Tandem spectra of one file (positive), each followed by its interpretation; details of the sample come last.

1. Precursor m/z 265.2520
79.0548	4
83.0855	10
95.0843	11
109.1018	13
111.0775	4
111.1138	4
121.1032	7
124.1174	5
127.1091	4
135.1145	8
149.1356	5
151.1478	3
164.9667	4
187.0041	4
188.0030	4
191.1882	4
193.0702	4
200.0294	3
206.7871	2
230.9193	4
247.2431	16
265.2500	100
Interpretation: By mass alone: 151.1478 C11H19+, 83.0855 C6H11+. Retention time: 9.7 min.

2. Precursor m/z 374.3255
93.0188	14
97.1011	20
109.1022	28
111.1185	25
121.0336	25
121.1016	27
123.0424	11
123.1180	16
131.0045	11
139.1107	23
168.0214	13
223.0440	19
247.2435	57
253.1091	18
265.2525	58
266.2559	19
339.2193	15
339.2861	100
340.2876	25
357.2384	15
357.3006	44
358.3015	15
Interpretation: Tentative composition C21H44NO4+. Retention time: 9.7 min.

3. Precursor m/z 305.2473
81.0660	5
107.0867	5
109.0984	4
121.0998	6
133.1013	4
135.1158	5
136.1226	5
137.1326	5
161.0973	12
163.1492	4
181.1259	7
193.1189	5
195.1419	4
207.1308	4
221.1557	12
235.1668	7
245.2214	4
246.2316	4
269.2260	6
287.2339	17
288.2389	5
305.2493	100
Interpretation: Precursor loses 2 H2O to 269.2260. By mass alone: 137.1326 C10H17+, 133.1013 C10H13+. Retention time: 9.7 min.

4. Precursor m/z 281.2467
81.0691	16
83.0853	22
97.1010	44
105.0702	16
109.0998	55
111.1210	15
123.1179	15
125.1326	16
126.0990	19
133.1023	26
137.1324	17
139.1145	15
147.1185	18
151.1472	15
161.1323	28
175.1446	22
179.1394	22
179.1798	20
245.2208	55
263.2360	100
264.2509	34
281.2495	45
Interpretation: Ion formula C18H33O2+; adduct and structure open. Retention time: 9.8 min.

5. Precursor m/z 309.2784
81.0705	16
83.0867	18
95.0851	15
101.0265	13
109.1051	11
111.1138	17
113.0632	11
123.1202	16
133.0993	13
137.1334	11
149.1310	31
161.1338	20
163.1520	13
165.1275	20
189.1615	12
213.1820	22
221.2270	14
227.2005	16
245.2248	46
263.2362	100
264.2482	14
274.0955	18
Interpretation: Likely the lipid FA 18:2 ethyl ester (C20H36O2, [M+H]+). Retention time: 9.9 min.

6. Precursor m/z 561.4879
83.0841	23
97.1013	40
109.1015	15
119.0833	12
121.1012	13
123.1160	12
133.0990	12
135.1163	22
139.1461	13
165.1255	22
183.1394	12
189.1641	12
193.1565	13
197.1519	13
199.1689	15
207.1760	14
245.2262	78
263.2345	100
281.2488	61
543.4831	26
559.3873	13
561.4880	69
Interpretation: The ion at 281.2488 would be the monomer if this is a proton-bound dimer. By mass alone: 135.1163 C10H15+, 121.1012 C9H13+, 109.1015 C8H13+, 97.1013 C7H13+. Retention time: 9.9 min.

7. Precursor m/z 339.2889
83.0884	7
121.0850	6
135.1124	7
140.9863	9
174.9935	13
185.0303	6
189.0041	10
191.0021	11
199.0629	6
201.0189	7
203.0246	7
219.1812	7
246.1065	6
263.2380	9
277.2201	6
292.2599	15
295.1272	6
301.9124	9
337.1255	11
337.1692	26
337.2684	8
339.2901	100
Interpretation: By mass alone: 135.1124 C5H15N2O2+. Retention time: 9.9 min.

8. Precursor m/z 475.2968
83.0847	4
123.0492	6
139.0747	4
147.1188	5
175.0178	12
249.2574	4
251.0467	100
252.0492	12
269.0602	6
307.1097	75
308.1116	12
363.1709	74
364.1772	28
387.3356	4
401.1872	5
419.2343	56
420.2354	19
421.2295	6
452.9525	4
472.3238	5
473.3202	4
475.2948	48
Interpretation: Ion C28H44O4P+, likely [M+H]+ of C28H43O4P; structure open. Confidence 0.87. Retention time: 9.9 min.
Fragment ions: 83.0847: C6H11+ | 249.2574: C18H33+ | 251.0467: C12H12O4P+ | 307.1097: C16H20O4P+ | 363.1709: C20H28O4P+ | 419.2343: C24H36O4P+ (C4H8 lost) | 475.2948: precursor
Ranked candidates for C28H43O4P [M+H]+: bis(2,4-ditert-butylphenyl) hydrogen phosphate, CC(C)(C)c1ccc(OP(=O)(O)Oc2ccc(C(C)(C)C)cc2C(C)(C)C)c(C(C)(C)C)c1 (30%) | bis(2,6-ditert-butylphenyl) hydrogen phosphate, CC(C)(C)c1cccc(C(C)(C)C)c1OP(=O)(O)Oc1c(C(C)(C)C)cccc1C(C)(C)C (7%) | CC(C)(C)CC(C)(C)c1ccc(OP(=O)(O)Oc2ccc(C(C)(C)CC(C)(C)C)cc2)cc1 (4%) | bis(3,5-ditert-butylphenyl) hydrogen phosphate, CC(C)(C)c1cc(OP(=O)(O)Oc2cc(C(C)(C)C)cc(C(C)(C)C)c2)cc(C(C)(C)C)c1 (3%) | other (56%)

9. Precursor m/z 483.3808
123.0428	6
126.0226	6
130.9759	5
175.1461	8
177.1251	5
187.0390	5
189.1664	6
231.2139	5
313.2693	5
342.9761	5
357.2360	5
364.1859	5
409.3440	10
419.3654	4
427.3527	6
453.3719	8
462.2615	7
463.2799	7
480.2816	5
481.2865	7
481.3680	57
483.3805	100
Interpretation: Tentative composition C30H52NaO3+. Retention time: 9.9 min.

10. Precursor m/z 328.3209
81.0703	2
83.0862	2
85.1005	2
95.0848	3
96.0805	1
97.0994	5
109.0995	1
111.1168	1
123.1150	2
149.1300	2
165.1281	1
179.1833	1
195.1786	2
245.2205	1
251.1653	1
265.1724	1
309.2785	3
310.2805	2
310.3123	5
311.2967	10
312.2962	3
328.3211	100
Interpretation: Ion formula C20H42NO2+; adduct and structure open. Retention time: 10.0 min.

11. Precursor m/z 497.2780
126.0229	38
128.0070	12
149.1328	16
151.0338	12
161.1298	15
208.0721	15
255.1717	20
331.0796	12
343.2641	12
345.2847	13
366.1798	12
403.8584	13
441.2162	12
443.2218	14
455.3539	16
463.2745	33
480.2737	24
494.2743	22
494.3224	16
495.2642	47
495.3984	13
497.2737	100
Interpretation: Precursor loses C4H8 to 441.2162. By mass alone: 149.1328 C11H17+. Retention time: 10.0 min.

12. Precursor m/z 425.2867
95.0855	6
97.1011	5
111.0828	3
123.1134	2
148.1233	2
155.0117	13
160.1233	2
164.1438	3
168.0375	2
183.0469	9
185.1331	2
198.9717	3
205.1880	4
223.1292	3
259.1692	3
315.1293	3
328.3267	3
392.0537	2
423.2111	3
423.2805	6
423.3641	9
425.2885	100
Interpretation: By mass alone: 97.1011 C7H13+, 95.0855 C7H11+. Retention time: 10.0 min.

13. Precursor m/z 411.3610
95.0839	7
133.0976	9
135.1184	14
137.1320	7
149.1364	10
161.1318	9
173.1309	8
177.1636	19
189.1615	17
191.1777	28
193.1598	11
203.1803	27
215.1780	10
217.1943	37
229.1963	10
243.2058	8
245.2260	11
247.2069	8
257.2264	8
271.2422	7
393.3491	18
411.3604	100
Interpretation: Ion formula C29H47O+; adduct and structure open. A better scan would help confirm this. Retention time: 10.1 min.

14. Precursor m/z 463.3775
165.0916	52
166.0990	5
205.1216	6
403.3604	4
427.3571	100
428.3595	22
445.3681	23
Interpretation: Tentative composition C29H51O4+. This ion alone may not settle the call. Confidence 0.75. Retention time: 10.1 min.
Fragment ions: 165.0916: C10H13O2+ | 205.1216: C13H17O2+ | 427.3571: C29H47O2+ (2 H2O lost) | 445.3681: C29H49O3+ (H2O lost)

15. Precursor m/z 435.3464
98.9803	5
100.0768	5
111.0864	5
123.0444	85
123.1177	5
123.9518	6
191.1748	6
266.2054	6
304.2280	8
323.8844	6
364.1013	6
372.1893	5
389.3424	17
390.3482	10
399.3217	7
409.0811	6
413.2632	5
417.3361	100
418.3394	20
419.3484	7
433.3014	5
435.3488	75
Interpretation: Precursor loses H2O to 417.3361. By mass alone: 123.0444 C7H7O2+. Retention time: 10.1 min.

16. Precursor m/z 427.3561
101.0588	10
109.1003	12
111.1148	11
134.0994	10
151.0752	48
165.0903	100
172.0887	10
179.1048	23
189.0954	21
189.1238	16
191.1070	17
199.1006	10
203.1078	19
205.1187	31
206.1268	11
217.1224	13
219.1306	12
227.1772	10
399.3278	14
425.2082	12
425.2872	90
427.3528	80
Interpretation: By mass alone: 151.0752 C9H11O2+. Retention time: 10.1 min.

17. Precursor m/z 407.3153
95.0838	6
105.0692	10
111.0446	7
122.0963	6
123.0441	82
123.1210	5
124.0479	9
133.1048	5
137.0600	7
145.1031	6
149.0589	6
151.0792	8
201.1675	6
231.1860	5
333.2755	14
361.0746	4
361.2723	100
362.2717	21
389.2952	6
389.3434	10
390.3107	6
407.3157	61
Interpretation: Precursor loses C2H6O to 361.2723. By mass alone: 137.0600 C8H9O2+, 123.0441 C7H7O2+, 122.0963 C8H12N+, 105.0692 C8H9+. Retention time: 10.1 min.

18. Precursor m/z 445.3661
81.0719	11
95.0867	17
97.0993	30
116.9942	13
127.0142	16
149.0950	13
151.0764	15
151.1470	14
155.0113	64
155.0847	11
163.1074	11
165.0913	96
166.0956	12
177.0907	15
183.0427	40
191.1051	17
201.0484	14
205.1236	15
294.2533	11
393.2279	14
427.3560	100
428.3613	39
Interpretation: Tentative composition C29H49O3+. A better scan would help confirm this. Retention time: 10.1 min.

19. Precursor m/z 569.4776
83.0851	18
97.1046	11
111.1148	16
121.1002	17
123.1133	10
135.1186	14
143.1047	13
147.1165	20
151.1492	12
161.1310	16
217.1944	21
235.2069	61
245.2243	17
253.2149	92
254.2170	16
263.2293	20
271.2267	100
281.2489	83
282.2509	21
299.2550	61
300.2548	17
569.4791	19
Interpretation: By mass alone: 147.1165 C11H15+, 83.0851 C6H11+. Retention time: 10.1 min.

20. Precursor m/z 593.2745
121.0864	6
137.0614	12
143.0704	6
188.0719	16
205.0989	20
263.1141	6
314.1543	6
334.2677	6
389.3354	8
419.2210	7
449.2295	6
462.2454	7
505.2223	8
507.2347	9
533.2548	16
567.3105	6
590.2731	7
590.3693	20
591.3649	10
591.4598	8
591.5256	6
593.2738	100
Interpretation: Tentative composition C35H37N4O5+. A better scan would help confirm this. Retention time: 10.2 min.

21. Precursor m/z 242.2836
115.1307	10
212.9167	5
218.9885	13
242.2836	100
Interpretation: Tentative composition C16H36N+. Retention time: 10.2 min.

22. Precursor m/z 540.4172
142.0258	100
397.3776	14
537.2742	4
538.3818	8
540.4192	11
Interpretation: Ion C31H59NO4P+, likely [M+H]+ of C31H58NO4P; structure open. Confidence 0.78. Retention time: 10.2 min.
Fragment ions: 142.0258: C2H9NO4P+ | 540.4192: precursor
Ranked candidates for C31H58NO4P [M+H]+: CCC(CCC(C)C1CCC2C3CCC4CC(OP(=O)(O)OCCN)CCC4(C)C3CCC12C)C(C)C (48%) | other (52%)

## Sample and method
Sample origin: Mus musculus
Acquired on: Bruker impact HD (Q-TOF)
Study design: Untargeted metabolomics of maternal and fetal samples from mice at embryonic day 15.5 in a maternal immune stimulation (MIA) pregnancy model.
This injection: time: embryonic day 15.5
Title: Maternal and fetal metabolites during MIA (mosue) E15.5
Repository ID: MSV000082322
